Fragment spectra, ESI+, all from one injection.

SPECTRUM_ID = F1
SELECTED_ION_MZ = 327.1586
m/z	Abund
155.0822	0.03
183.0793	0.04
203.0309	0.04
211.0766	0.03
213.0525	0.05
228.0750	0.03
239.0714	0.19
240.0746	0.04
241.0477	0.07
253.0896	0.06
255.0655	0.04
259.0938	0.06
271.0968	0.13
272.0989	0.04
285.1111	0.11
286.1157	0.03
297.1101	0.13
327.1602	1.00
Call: Composition C20H23O4+; not identified further. This scan alone may not settle the call. Retention time: 326 s.

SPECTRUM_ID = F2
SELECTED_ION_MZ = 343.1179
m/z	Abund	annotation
168.0391	0.06
178.0276	0.04
181.0136	0.12	C8H5O5+
196.0366	0.25	C9H8O5+•
211.0607	1.00	C10H11O5+
212.0645	0.05
243.1679	0.06
282.0888	0.11	C17H14O4+•
284.0647	0.04
285.0715	0.07
299.0947	0.08
310.0829	0.08
312.0620	0.08
313.0716	0.27	C17H13O6+
327.0928	0.05
328.0926	0.06
330.0788	0.08
343.1164	0.64	C19H19O6+ precursor
Call: C19H19O6+; most likely C19H18O6 as [M+H]+. No structure assigned. (p = 0.86). Retention time: 326 s.

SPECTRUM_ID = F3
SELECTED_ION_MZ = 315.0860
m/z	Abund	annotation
105.0707	0.03	C8H9+
153.1225	0.02
159.0416	0.03
167.0398	0.03
175.0419	0.04
217.0447	0.04
229.0837	0.03
230.0815	0.05
243.0643	0.04	C14H11O4+
257.0762	0.03
271.0591	0.06	C15H11O5+
272.0685	0.32	C15H12O5+•
282.0497	0.04
300.0620	0.33	C16H12O6+•
301.0684	0.09
313.1417	0.07
313.2522	0.03
315.0871	1.00	C17H15O6+ precursor
Call: C17H15O6+; most likely C17H14O6 as [M+H]+. No structure assigned. (p = 0.90). Retention time: 325 s.
Chance of each structure for C17H14O6 [M+H]+: Pilloin, COc1cc(O)c2c(=O)cc(-c3ccc(OC)c(O)c3)oc2c1, p=0.29; something else, p=0.71

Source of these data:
Sample origin: Citrus sinensis
Acquired on: maXis 4G
Preparation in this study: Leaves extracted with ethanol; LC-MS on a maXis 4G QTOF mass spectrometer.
Method: maXis 4G LC-MS
Extract: ethanol
Material: leaf
Data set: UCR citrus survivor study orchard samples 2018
